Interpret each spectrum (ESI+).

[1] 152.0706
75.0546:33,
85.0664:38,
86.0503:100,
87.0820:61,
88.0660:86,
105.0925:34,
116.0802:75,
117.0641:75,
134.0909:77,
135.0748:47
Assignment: Ion formula probably C8H10NO2+. Much of the strong signal is not assigned to this ion. tR 489 s.

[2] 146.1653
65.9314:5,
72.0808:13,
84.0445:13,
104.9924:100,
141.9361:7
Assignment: Fragments with one fitting formula: 72.0808 C4H10N+. tR 541 s.

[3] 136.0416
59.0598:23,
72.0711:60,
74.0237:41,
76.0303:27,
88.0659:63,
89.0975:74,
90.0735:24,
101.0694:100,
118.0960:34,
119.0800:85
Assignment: Fragments with one fitting formula: 74.0237 C2H4NO2+. tR 576 s.

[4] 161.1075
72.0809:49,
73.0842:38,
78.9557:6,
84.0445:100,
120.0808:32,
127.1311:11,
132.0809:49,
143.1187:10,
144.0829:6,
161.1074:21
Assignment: Ion formula C10H13N2+; adduct and structure open. Much of the strong signal is not assigned to this ion. tR 584 s.

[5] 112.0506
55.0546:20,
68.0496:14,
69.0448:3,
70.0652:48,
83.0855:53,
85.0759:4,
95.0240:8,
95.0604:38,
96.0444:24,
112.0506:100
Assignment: Ion C4H6N3O+, likely [M+H]+ of C4H5N3O; structure open. tR 617 s.

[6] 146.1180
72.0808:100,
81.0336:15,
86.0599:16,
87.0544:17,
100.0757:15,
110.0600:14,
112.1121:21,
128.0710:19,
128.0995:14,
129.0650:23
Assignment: Ion formula probably C7H16NO2+. A better scan would help confirm this. (p = 0.76). tR 633 s.
Peaks:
72.0808 = C4H10N+
86.0599 = C4H8NO+
100.0757 = C5H10NO+

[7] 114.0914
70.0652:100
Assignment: Ion C6H12NO+, likely [M+H]+ of C6H11NO; structure open. (p = 0.98). tR 637 s.
Peaks:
70.0652 = C4H8N+
Structure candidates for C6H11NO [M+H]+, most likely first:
2,4,5-trimethyl-2,5-dihydro-1,3-oxazole, CC1=NC(C)OC1C: 26%
something else: 74%

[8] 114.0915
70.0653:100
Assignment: Ion C6H12NO+, likely [M+H]+ of C6H11NO; structure open. (p = 0.98). tR 685 s.
Peaks:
70.0653 = C4H8N+
Structure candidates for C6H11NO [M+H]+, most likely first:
2,4,5-trimethyl-2,5-dihydro-1,3-oxazole, CC1=NC(C)OC1C: 26%
something else: 74%

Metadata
Source: Mus musculus
Mass spectrometer: Q Exactive
Sample metadata: method: Q Exactive; 13C6-glucose labelling; material: bone marrow-derived macrophages
Title: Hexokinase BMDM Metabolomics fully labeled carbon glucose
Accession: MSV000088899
